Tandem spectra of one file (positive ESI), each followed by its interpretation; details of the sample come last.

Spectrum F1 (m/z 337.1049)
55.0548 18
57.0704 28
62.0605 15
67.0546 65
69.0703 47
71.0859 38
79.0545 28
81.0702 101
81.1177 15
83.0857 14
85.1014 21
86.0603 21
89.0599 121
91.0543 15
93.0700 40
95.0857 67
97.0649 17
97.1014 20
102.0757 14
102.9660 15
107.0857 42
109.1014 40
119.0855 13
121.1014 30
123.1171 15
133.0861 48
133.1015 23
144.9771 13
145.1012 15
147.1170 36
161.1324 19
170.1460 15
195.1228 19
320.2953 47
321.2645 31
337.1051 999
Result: Ion formula probably C18H18NaO5+. Estimated probability 0.51. tR 4.9 min.
Assigned peaks: 55.0548 = C4H7+; 57.0704 = C4H9+; 67.0546 = C5H7+; 69.0703 = C5H9+; 71.0859 = C5H11+; 79.0545 = C6H7+; 81.0702 = C6H9+; 83.0857 = C6H11+; 85.1014 = C6H13+; 91.0543 = C7H7+; 93.0700 = C7H9+; 95.0857 = C7H11+; 97.0649 = C6H9O+; 97.1014 = C7H13+; 107.0857 = C8H11+; 109.1014 = C8H13+; 119.0855 = C9H11+; 133.1015 = C10H13+; 145.1012 = C11H13+; 147.1170 = C11H15+; 337.1051 = C18H18NaO5+ precursor

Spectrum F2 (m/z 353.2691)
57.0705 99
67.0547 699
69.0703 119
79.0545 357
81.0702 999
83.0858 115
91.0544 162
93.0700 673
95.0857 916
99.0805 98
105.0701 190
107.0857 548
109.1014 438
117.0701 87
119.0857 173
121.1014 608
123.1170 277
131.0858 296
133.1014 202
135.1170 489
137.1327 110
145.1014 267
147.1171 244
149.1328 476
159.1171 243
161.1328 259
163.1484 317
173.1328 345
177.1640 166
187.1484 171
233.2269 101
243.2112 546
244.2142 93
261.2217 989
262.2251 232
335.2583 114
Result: A weak lead: MG 18:3, C21H36O4, [M+H]+. Estimated probability 0.57. tR 4.9 min.
Assigned peaks: 57.0705 = C4H9+; 67.0547 = C5H7+; 69.0703 = C5H9+; 79.0545 = C6H7+; 81.0702 = C6H9+; 83.0858 = C6H11+; 91.0544 = C7H7+; 93.0700 = C7H9+; 95.0857 = C7H11+; 99.0805 = C6H11O+; 105.0701 = C8H9+; 107.0857 = C8H11+; 109.1014 = C8H13+; 117.0701 = C9H9+; 119.0857 = C9H11+; 123.1170 = C9H15+; 131.0858 = C10H11+; 133.1014 = C10H13+; 135.1170 = C10H15+; 137.1327 = C10H17+; 145.1014 = C11H13+; 147.1171 = C11H15+; 149.1328 = C11H17+; 159.1171 = C12H15+; 161.1328 = C12H17+; 163.1484 = C12H19+; 173.1328 = C13H17+; 177.1640 = C13H21+; 187.1484 = C14H19+; 233.2269 = C17H29+; 243.2112 = C18H27+; 261.2217 = C18H29O+ (loss of C3H8O3); 335.2583 = C21H35O3+ (loss of H2O)

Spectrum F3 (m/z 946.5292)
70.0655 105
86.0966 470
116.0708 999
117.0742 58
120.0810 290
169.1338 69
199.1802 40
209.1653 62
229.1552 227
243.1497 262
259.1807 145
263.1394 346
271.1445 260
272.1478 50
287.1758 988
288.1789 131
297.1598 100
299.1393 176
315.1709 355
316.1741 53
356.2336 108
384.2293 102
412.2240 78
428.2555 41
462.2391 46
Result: Fragments with one fitting formula: 169.1338 C9H17N2O+, 120.0810 C8H10N+, 116.0708 C5H10NO2+, 86.0966 C5H12N+, 70.0655 C4H8N+. Possible markers: 120.0810 (phenylalanine immonium), 86.0966 (leucine or isoleucine immonium). tR 4.8 min.

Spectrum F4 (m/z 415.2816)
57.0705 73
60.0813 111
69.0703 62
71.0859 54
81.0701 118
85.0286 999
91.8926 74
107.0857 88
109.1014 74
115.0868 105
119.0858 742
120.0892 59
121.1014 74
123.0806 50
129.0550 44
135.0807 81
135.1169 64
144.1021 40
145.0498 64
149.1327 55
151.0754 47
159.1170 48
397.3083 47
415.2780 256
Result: Fragments with one fitting formula: 149.1327 C11H17+, 145.0498 C6H9O4+, 135.1169 C10H15+, 135.0807 C9H11O+, 123.0806 C8H11O+, 119.0858 C9H11+, 115.0868 C5H11N2O+, 109.1014 C8H13+, 107.0857 C8H11+, 85.0286 C4H5O2+, 81.0701 C6H9+, 71.0859 C5H11+, 69.0703 C5H9+, 60.0813 C3H10N+, 57.0705 C4H9+. Possible markers: 85.0286 (the acylcarnitine marker). Tentative formulas, best first: C21H39N2O6+ (score 0.13, explains 96%). tR 4.8 min.

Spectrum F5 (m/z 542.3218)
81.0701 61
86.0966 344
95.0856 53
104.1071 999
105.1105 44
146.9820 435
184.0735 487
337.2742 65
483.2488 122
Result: A weak lead: LPC 18:2, C26H50NO7P, [M+Na]+. Estimated probability 0.50. tR 4.9 min.
Assigned peaks: 81.0701 = C6H9+; 86.0966 = C5H12N+; 95.0856 = C7H11+; 104.1071 = C5H14NO+; 146.9820 = C2H5NaO4P+; 337.2742 = C21H37O3+; 483.2488 = C23H41NaO7P+ (loss of C3H9N)

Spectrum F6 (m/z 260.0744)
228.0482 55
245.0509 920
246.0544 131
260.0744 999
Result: Ion formula probably C14H14NO2S+. Estimated probability 0.53. tR 4.9 min.
Assigned peaks: 228.0482 = C13H10NOS+ (loss of CH4O); 245.0509 = C13H11NO2S+•; 260.0744 = C14H14NO2S+ precursor

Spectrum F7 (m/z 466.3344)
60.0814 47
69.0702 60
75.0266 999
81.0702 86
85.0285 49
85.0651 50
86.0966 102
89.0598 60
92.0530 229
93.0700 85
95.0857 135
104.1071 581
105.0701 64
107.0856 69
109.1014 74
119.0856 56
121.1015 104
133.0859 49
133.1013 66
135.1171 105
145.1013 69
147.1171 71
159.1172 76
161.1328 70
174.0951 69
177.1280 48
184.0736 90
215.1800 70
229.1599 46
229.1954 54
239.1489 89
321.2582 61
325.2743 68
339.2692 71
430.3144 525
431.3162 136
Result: [M+H]+ of C27H47NO3S; a weak lead is CSCCNC(=O)CCC(C)C1CCC2C3CCC4CC(O)CCC4(C)C3CC(O)C12C or something close to it. Estimated probability 0.51. tR 4.9 min.
Chance of each structure for C27H47NO3S [M+H]+: CSCCNC(=O)CCC(C)C1CCC2C3CCC4CC(O)CCC4(C)C3CC(O)C12C: 0.41; CSCCNC(=O)CCC(C)C1CCC2C3C(O)CC4CC(O)CCC4(C)C3CCC12C: 0.10; CSCCNC(=O)CCC(C)C1CCC2C3CC(O)C4CC(O)CCC4(C)C3CCC12C (in silico): 0.03; none of these: 0.46
Assigned peaks: 60.0814 = C3H10N+; 69.0702 = C5H9+; 75.0266 = C3H7S+; 81.0702 = C6H9+; 85.0285 = C4H5O2+; 85.0651 = C5H9O+; 86.0966 = C5H12N+; 92.0530 = C3H10NS+; 93.0700 = C7H9+; 95.0857 = C7H11+; 104.1071 = C5H14NO+; 105.0701 = C8H9+; 107.0856 = C8H11+; 109.1014 = C8H13+; 119.0856 = C9H11+; 133.1013 = C10H13+; 135.1171 = C10H15+; 145.1013 = C11H13+; 147.1171 = C11H15+; 159.1172 = C12H15+; 161.1328 = C12H17+; 174.0951 = C8H16NOS+; 177.1280 = C12H17O+; 215.1800 = C16H23+; 229.1599 = C16H21O+; 229.1954 = C17H25+; 321.2582 = C24H33+; 325.2743 = C20H37O3+; 339.2692 = C24H35O+; 430.3144 = C27H44NOS+ (loss of 2 H2O)

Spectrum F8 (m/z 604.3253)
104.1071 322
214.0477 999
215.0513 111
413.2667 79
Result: Likely formula C34H47NO7 ([M+Na]+, ion C34H47NNaO7+). Estimated probability 0.80. tR 4.9 min.
Chance of each structure for C34H47NO7 [M+Na]+: CC(CCC(=O)O)C1CCC2C3C(O)CC4CC(OC(=O)CC5C(=O)Nc6ccccc65)CCC4(C)C3CC(O)C12C (in silico): 0.17; none of these: 0.83
Assigned peaks: 104.1071 = C5H14NO+; 214.0477 = C10H9NNaO3+; 413.2667 = C24H38NaO4+

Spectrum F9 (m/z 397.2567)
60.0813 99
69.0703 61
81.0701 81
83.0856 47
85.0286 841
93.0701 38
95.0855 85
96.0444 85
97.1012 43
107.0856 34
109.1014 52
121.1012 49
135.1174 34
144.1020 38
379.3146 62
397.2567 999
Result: Ion formula probably C20H38NaO6+. Estimated probability 0.54. tR 4.8 min.
Assigned peaks: 69.0703 = C5H9+; 81.0701 = C6H9+; 83.0856 = C6H11+; 85.0286 = C4H5O2+; 93.0701 = C7H9+; 95.0855 = C7H11+; 97.1012 = C7H13+; 107.0856 = C8H11+; 109.1014 = C8H13+; 135.1174 = C10H15+; 397.2567 = C20H38NaO6+ precursor

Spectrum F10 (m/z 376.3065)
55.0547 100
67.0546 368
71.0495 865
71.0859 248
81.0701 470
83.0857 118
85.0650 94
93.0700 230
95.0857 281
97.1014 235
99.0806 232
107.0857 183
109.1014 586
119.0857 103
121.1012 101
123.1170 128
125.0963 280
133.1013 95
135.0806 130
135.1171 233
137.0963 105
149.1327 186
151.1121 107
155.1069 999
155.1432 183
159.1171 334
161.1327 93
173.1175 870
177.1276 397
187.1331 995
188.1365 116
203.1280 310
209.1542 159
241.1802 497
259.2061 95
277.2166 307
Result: Likely formula C20H38O5 ([M+NH4]+, ion C20H42NO5+). Estimated probability 0.89. tR 4.8 min.
Assigned peaks: 55.0547 = C4H7+; 67.0546 = C5H7+; 71.0495 = C4H7O+; 71.0859 = C5H11+; 81.0701 = C6H9+; 83.0857 = C6H11+; 85.0650 = C5H9O+; 93.0700 = C7H9+; 95.0857 = C7H11+; 97.1014 = C7H13+; 99.0806 = C6H11O+; 107.0857 = C8H11+; 109.1014 = C8H13+; 119.0857 = C9H11+; 123.1170 = C9H15+; 125.0963 = C8H13O+; 133.1013 = C10H13+; 135.0806 = C9H11O+; 135.1171 = C10H15+; 137.0963 = C9H13O+; 149.1327 = C11H17+; 151.1121 = C10H15O+; 155.1069 = C9H15O2+; 155.1432 = C10H19O+; 159.1171 = C12H15+; 161.1327 = C12H17+; 173.1175 = C9H17O3+; 177.1276 = C12H17O+; 187.1331 = C10H19O3+; 203.1280 = C10H19O4+; 259.2061 = C18H27O+; 277.2166 = C18H29O2+ (loss of C2H13NO3)

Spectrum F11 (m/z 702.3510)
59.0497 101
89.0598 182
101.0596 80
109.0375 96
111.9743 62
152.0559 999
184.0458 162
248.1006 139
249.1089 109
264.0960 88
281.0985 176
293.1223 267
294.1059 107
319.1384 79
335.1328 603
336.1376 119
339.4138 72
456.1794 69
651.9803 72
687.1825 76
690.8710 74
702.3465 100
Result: Likely formula C33H53N5O8S ([M+Na]+, ion C33H53N5NaO8S+). A better scan would help confirm this. Estimated probability 0.71. tR 4.9 min.
Assigned peaks: 59.0497 = C3H7O+; 101.0596 = C5H9O2+; 109.0375 = C3H6N2NaO+; 152.0559 = C4H10NO5+; 184.0458 = C4H10NO7+; 248.1006 = C10H15N3NaO3+; 249.1089 = C9H17N2O6+; 264.0960 = C10H15N3NaO4+; 281.0985 = C9H17N2O8+; 293.1223 = C11H18N4NaO4+; 702.3465 = C33H53N5NaO8S+ precursor

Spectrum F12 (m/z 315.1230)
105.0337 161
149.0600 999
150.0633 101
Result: Likely Diethylene glycol dibenzoate, O=C(OCCOCCOC(=O)c1ccccc1)c1ccccc1 (C18H18O5, [M+H]+). Estimated probability 0.84. tR 4.9 min.
Chance of each structure for C18H18O5 [M+H]+: Diethylene glycol dibenzoate, O=C(OCCOCCOC(=O)c1ccccc1)c1ccccc1: 0.84; none of these: 0.16
Assigned peaks: 105.0337 = C7H5O+ benzoyl; 149.0600 = C9H9O2+

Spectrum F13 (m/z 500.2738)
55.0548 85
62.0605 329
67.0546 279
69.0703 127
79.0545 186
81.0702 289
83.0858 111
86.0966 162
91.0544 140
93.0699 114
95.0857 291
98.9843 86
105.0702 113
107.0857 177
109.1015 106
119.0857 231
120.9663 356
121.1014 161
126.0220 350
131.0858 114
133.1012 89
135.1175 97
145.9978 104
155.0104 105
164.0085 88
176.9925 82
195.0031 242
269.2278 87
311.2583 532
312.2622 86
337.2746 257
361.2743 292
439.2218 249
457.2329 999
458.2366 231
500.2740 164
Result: Likely the lipid LPE 18:2 (C23H44NO7P, [M+Na]+). A better scan would help confirm this. Estimated probability 0.76. tR 4.9 min.
Assigned peaks: 55.0548 = C4H7+; 62.0605 = C2H8NO+; 67.0546 = C5H7+; 69.0703 = C5H9+; 79.0545 = C6H7+; 81.0702 = C6H9+; 83.0858 = C6H11+; 86.0966 = C5H12N+; 91.0544 = C7H7+; 93.0699 = C7H9+; 95.0857 = C7H11+; 105.0702 = C8H9+; 107.0857 = C8H11+; 109.1015 = C8H13+; 119.0857 = C9H11+; 131.0858 = C10H11+; 133.1012 = C10H13+; 135.1175 = C10H15+; 145.9978 = C2H6NNaO3P+; 164.0085 = C2H8NNaO4P+; 176.9925 = C3H7NaO5P+; 195.0031 = C3H9NaO6P+; 269.2278 = C20H29+; 311.2583 = C19H35O3+; 337.2746 = C21H37O3+; 439.2218 = C21H37NaO6P+ (loss of C2H7NO); 457.2329 = C21H39NaO7P+ (loss of C2H5N); 500.2740 = C23H44NNaO7P+ precursor

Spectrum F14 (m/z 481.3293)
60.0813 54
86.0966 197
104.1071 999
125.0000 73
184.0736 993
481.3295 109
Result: Fragments with one fitting formula: 104.1071 C5H14NO+, 86.0966 C5H12N+, 60.0813 C3H10N+. Possible markers: 104.1071 (choline). tR 4.8 min.

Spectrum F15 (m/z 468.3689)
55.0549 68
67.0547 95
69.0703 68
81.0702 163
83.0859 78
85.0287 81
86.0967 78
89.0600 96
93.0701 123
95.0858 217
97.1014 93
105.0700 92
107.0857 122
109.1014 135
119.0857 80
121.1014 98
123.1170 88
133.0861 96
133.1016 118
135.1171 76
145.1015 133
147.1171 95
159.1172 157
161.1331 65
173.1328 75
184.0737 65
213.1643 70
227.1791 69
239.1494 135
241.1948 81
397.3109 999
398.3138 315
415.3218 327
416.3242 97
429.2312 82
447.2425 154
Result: Likely trihydroxycholestanoic acid, CC(CCCC(C)C1CCC2C3C(O)CC4CC(O)CCC4(C)C3CC(O)C12C)C(=O)O (C27H46O5, [M+NH4]+). Estimated probability 0.74. tR 4.8 min.
Chance of each structure for C27H46O5 [M+NH4]+: trihydroxycholestanoic acid, CC(CCCC(C)C1CCC2C3C(O)CC4CC(O)CCC4(C)C3CC(O)C12C)C(=O)O: 0.74; CC(CCCC(C)C1CC(O)C2C3C(O)CC4CC(O)CCC4(C)C3CCC12C)C(=O)O: 0.03; none of these: 0.23
Assigned peaks: 55.0549 = C4H7+; 67.0547 = C5H7+; 69.0703 = C5H9+; 81.0702 = C6H9+; 83.0859 = C6H11+; 85.0287 = C4H5O2+; 93.0701 = C7H9+; 95.0858 = C7H11+; 97.1014 = C7H13+; 105.0700 = C8H9+; 107.0857 = C8H11+; 109.1014 = C8H13+; 119.0857 = C9H11+; 123.1170 = C9H15+; 133.1016 = C10H13+; 135.1171 = C10H15+; 145.1015 = C11H13+; 147.1171 = C11H15+; 159.1172 = C12H15+; 161.1331 = C12H17+; 173.1328 = C13H17+; 213.1643 = C16H21+; 227.1791 = C17H23+; 241.1948 = C18H25+; 397.3109 = C27H41O2+ (loss of H9NO3); 415.3218 = C27H43O3+ (loss of 2 H2O + NH3)

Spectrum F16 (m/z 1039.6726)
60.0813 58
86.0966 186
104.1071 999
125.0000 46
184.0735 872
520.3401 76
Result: Ion formula probably C52H101N2O14P2+. Estimated probability 0.80. tR 4.9 min.
Assigned peaks: 60.0813 = C3H10N+; 86.0966 = C5H12N+; 104.1071 = C5H14NO+; 125.0000 = C2H6O4P+; 184.0735 = C5H15NO4P+

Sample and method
Sample origin: Mus musculus
Acquired on: Q Exactive
Material: feces
Method: C18 positive mode DDA Q Exactive
Data set: Maternal Infant Mouse Antibiotics
Accession: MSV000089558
